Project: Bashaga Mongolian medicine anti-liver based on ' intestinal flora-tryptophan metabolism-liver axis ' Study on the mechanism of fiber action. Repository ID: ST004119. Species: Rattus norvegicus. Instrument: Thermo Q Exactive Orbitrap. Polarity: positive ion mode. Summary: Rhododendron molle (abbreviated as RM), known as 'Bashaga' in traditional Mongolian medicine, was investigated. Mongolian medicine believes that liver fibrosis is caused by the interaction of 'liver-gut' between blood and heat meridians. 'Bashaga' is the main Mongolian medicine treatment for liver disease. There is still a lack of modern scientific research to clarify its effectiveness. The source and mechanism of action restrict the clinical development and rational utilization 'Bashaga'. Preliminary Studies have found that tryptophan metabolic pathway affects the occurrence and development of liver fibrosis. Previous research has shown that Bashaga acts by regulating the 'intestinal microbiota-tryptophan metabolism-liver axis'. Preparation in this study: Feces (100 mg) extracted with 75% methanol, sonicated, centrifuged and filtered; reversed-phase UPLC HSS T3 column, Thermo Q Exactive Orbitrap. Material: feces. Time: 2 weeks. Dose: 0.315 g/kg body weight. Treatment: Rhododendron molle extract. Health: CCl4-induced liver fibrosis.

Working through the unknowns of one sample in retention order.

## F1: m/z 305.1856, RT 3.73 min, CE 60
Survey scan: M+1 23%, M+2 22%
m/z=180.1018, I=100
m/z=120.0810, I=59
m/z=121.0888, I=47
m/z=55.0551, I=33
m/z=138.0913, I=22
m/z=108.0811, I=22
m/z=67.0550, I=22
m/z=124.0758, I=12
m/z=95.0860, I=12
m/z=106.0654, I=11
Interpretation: Main product ions: 180.1018 C10H14NO2+, 138.0913 C8H12NO+, 120.0810 C8H10N+, 108.0811 C7H10N+, 67.0550 C5H7+, 55.0551 C4H7+. Tentative composition C17H25N2O3+. Confidence 0.65.

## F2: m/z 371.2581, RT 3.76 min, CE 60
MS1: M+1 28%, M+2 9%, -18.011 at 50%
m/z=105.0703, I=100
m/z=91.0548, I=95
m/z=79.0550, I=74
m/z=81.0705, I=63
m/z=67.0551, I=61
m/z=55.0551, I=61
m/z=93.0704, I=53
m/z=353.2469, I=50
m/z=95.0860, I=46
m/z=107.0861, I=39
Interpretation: Fragments with one fitting formula: 107.0861 C8H11+, 105.0703 C8H9+, 95.0860 C7H11+, 93.0704 C7H9+, 91.0548 C7H7+, 81.0705 C6H9+, 79.0550 C6H7+. Often a marker: 91.0548 (benzyl or tropylium); isomers are possible. Formula: undetermined. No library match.

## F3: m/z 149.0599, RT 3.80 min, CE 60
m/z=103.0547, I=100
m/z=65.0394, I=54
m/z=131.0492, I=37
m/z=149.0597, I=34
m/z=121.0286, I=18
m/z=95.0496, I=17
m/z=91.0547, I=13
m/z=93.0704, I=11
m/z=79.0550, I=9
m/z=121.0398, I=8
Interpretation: Neutral losses: H2O to 131.0492, CH2O2 to 103.0547. Fragment formulas: 131.0492 C9H7O+, 121.0286 C7H5O2+, 103.0547 C8H7+, 95.0496 C6H7O+, 91.0547 C7H7+, 65.0394 C5H5+. C9H9O2+; most likely C9H8O2 as [M+H]+. No structure assigned. Confidence 0.78. The spectrum may be mixed.

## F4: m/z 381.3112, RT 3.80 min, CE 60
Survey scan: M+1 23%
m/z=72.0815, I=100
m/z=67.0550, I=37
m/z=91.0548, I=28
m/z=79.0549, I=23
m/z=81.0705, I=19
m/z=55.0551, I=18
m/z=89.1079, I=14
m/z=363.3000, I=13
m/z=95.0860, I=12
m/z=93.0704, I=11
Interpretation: Peaks explained: 91.0548 C7H7+, 79.0549 C6H7+, 72.0815 C4H10N+, 67.0550 C5H7+. C22H41N2O3+; most likely C22H40N2O3 as [M+H]+. No structure assigned. Confidence 0.74.

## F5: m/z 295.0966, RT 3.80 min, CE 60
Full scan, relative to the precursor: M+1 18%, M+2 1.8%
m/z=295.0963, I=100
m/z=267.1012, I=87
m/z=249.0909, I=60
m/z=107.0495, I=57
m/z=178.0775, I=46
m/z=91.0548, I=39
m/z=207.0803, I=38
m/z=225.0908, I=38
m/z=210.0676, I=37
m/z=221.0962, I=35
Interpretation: Neutral losses: C2H2O3 to 221.0962. Main product ions: 221.0962 C16H13O+, 107.0495 C7H7O+, 91.0548 C7H7+. Ion formula C18H15O4+; adduct and structure open. Confidence 0.99.

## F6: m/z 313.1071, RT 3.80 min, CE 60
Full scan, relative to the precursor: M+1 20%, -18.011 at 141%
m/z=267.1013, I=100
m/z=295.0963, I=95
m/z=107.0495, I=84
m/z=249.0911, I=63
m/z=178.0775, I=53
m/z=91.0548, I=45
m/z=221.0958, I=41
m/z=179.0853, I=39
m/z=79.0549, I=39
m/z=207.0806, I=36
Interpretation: Main product ions: 249.0911 C17H13O2+, 107.0495 C7H7O+. Ion formula C18H17O5+; adduct and structure open. Confidence 0.99.

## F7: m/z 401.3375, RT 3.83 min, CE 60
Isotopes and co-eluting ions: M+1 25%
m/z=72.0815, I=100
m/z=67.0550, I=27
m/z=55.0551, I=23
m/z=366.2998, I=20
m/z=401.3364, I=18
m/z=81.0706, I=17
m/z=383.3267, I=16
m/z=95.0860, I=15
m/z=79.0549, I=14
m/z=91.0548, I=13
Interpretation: Main product ions: 95.0860 C7H11+, 81.0706 C6H9+, 79.0549 C6H7+, 72.0815 C4H10N+, 67.0550 C5H7+, 55.0551 C4H7+. C22H45N2O4+; most likely C22H44N2O4 as [M+H]+. No structure assigned. Confidence 0.90.

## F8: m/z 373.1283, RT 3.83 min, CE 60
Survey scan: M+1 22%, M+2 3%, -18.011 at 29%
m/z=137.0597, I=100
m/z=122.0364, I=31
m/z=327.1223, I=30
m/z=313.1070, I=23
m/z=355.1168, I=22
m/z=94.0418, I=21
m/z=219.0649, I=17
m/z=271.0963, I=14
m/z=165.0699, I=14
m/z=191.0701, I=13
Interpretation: Assigned ions: 165.0699 C13H9+, 137.0597 C8H9O2+. Tentative composition C20H21O7+. Confidence 0.86.

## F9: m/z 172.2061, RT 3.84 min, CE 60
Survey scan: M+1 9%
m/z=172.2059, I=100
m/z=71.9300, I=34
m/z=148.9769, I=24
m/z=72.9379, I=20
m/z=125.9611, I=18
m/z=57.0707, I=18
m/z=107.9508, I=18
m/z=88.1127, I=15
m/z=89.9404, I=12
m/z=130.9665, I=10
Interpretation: Tentative composition C11H26N+.

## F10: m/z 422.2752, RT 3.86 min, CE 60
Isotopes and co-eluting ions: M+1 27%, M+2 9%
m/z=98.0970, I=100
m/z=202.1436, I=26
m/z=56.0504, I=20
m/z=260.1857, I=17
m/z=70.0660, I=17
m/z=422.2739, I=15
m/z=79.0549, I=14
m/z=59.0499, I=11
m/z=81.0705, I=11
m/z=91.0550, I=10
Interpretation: Fragments with one fitting formula: 98.0970 C6H12N+, 91.0550 C7H7+, 81.0705 C6H9+, 79.0549 C6H7+. Formula candidates: C20H40NO8+ (score 0.48, explains 50%). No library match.

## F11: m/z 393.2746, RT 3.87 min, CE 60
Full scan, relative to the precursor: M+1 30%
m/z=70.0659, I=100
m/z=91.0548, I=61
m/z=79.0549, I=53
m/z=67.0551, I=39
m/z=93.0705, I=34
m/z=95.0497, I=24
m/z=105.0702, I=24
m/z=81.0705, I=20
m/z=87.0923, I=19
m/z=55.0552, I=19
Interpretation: Assigned ions: 95.0497 C6H7O+, 93.0705 C7H9+, 91.0548 C7H7+, 79.0549 C6H7+, 70.0659 C4H8N+, 67.0551 C5H7+. Tentative composition C22H37N2O4+. Confidence 0.65.

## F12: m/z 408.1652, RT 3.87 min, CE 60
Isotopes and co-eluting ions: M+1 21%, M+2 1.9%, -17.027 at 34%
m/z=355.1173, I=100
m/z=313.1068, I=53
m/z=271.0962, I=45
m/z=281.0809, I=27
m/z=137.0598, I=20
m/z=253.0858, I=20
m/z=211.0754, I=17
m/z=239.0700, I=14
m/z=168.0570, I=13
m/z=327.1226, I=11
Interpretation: Fragment formulas: 211.0754 C14H11O2+, 137.0598 C8H9O2+. C20H26NO8+; most likely C20H22O8 as [M+NH4]+. No structure assigned.

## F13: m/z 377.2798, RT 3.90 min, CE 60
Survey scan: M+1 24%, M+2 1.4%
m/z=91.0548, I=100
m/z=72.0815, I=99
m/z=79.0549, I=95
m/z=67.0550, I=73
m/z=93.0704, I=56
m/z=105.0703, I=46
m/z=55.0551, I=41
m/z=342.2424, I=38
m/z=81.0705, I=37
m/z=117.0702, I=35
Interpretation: Tentative composition C22H37N2O3+. The call may need more than this one scan. Confidence 0.74.

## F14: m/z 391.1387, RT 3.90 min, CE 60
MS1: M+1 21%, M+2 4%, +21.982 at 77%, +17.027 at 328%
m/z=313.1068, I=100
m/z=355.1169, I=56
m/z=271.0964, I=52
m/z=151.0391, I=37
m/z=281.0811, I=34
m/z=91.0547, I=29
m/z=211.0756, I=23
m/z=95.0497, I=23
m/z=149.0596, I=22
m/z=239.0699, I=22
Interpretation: Neutral losses: C6H12O6 to 211.0756. Fragments: 281.0811 C17H13O4+, 211.0756 C14H11O2+, 151.0391 C8H7O3+, 91.0547 C7H7+. Tentative composition C20H23O8+. Confidence 0.69.

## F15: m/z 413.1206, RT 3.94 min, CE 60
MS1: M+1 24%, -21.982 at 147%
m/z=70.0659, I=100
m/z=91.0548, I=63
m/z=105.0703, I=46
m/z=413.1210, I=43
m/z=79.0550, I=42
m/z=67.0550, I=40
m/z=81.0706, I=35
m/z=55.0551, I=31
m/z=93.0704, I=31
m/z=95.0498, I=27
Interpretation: Fragments with one fitting formula: 105.0703 C8H9+, 95.0498 C6H7O+, 93.0704 C7H9+, 91.0548 C7H7+, 81.0706 C6H9+, 79.0550 C6H7+, 70.0659 C4H8N+. Often a marker: 91.0548 (benzyl or tropylium), 70.0659 (proline immonium); isomers are possible. Formula: undetermined. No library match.

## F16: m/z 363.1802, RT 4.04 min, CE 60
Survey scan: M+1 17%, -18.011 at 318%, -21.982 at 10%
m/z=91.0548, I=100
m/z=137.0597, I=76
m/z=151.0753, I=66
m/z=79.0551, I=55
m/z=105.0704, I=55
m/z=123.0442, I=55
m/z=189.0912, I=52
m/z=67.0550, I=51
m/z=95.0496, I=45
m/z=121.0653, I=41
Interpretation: Fragments with one fitting formula: 123.0442 C7H7O2+, 121.0653 C8H9O+, 105.0704 C8H9+, 95.0496 C6H7O+, 91.0548 C7H7+. Often a marker: 91.0548 (benzyl or tropylium); isomers are possible. Formula: undetermined. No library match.

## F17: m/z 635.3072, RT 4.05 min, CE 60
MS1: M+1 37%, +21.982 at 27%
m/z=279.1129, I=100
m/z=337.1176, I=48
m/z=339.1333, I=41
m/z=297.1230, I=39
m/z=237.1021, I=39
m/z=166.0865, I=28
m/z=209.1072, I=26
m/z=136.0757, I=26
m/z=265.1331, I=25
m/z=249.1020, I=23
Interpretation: Formula: undetermined. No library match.

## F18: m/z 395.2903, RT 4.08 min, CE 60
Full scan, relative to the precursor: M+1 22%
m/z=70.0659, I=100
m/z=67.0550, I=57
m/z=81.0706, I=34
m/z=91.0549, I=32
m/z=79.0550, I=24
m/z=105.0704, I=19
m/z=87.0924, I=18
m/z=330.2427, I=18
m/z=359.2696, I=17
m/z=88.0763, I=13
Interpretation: Fragment formulas: 70.0659 C4H8N+, 67.0550 C5H7+. Tentative composition C22H39N2O4+. Confidence 0.69.

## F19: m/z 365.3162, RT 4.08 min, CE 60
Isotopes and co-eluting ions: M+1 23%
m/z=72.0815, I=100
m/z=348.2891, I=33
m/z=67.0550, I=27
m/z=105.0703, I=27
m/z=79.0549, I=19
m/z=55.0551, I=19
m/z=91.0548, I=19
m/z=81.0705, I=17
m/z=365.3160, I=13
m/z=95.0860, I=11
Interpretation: Fragment formulas: 105.0703 C8H9+, 79.0549 C6H7+, 72.0815 C4H10N+, 67.0550 C5H7+. A weak lead: FA 18:3;O amide of putrescine, C22H40N2O2, [M+H]+. Confidence 0.81.

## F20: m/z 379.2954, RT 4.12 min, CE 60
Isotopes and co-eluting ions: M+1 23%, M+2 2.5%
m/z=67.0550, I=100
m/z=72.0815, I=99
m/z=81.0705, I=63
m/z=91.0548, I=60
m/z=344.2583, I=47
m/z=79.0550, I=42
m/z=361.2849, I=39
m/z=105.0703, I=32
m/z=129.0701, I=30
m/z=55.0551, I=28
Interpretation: Tentative composition C22H39N2O3+. A better scan would help confirm this. Confidence 0.76.

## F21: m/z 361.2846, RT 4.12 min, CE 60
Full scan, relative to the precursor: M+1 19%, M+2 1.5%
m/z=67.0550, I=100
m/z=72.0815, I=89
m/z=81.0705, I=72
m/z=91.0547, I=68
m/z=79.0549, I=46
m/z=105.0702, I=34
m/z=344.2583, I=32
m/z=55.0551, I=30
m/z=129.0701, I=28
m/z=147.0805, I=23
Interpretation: Fragments: 105.0702 C8H9+, 91.0547 C7H7+, 81.0705 C6H9+, 79.0549 C6H7+, 72.0815 C4H10N+, 67.0550 C5H7+. C22H37N2O2+; most likely C22H36N2O2 as [M+H]+. No structure assigned. Confidence 0.81.

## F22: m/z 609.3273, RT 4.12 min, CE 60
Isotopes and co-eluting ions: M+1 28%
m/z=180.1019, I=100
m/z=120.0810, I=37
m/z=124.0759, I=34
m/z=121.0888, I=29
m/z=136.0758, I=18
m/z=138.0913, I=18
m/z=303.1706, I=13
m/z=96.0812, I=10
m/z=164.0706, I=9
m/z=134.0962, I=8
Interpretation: Tentative composition C33H45N4O7+. The call may need more than this one scan. Confidence 0.51.

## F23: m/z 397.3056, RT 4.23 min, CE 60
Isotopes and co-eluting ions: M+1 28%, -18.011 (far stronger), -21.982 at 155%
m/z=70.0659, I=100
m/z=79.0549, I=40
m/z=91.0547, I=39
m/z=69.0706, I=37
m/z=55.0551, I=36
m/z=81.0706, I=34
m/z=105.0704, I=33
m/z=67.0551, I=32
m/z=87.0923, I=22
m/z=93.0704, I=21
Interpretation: Fragments: 91.0547 C7H7+, 81.0706 C6H9+, 79.0549 C6H7+, 70.0659 C4H8N+, 69.0706 C5H9+, 55.0551 C4H7+. Tentative composition C22H41N2O4+. Confidence 0.69.

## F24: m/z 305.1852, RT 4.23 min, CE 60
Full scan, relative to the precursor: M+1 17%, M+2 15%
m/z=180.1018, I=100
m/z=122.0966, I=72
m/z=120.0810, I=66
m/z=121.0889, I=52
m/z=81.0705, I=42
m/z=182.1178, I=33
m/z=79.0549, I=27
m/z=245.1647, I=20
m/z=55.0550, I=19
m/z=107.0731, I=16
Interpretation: Neutral losses: C2H4O2 to 245.1647. Fragments with one fitting formula: 122.0966 C8H12N+, 120.0810 C8H10N+, 81.0705 C6H9+, 79.0549 C6H7+. Often a marker: 120.0810 (phenylalanine immonium); isomers are possible. Formula: undetermined. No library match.

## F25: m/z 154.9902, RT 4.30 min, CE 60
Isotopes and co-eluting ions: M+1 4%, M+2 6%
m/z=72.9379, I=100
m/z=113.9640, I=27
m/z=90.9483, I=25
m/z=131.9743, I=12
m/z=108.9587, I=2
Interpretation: Reads as inorganic or metal-containing ion. Confidence 0.80.

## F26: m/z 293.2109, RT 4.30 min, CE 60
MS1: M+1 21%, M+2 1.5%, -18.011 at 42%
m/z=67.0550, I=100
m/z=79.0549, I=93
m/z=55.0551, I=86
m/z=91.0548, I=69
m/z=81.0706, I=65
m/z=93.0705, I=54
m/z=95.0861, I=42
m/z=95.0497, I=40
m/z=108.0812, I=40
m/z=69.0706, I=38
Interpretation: Fragments: 79.0549 C6H7+, 67.0550 C5H7+. C18H29O3+; most likely C18H28O3 as [M+H]+. No structure assigned. Confidence 0.70.

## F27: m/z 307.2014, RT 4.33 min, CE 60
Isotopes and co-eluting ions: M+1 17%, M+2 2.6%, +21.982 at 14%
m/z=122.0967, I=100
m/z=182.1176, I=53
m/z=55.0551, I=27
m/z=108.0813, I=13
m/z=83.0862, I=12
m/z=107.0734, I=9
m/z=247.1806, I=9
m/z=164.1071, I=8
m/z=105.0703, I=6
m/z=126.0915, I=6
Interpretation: Fragment formulas: 182.1176 C10H16NO2+, 122.0967 C8H12N+, 55.0551 C4H7+. Tentative composition C17H27N2O3+. Confidence 0.51.

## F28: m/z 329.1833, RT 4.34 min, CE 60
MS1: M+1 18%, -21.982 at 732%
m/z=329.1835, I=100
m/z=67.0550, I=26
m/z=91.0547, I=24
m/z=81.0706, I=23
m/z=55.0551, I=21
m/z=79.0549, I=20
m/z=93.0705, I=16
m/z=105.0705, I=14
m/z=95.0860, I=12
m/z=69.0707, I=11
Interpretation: Fragments with one fitting formula: 105.0705 C8H9+, 95.0860 C7H11+, 93.0705 C7H9+, 91.0547 C7H7+, 81.0706 C6H9+, 79.0549 C6H7+, 69.0707 C5H9+. Often a marker: 91.0547 (benzyl or tropylium); isomers are possible. Formula: undetermined. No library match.

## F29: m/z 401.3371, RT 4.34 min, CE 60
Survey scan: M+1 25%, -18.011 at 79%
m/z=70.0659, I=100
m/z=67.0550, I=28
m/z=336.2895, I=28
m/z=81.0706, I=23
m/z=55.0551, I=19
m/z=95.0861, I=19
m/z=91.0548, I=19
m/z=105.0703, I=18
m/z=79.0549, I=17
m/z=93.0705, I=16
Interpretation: Fragments: 95.0861 C7H11+, 91.0548 C7H7+, 81.0706 C6H9+, 70.0659 C4H8N+, 67.0550 C5H7+, 55.0551 C4H7+. Tentative composition C22H45N2O4+. Confidence 0.69.

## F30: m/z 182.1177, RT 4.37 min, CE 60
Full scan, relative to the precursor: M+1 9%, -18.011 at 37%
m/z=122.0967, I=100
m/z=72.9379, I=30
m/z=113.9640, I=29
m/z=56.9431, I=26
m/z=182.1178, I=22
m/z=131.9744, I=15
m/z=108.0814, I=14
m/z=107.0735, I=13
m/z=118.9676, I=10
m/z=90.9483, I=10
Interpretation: Neutral losses: C2H4O2 to 122.0967. Peaks explained: 122.0967 C8H12N+, 108.0814 C7H10N+. Tentative composition C10H16NO2+.
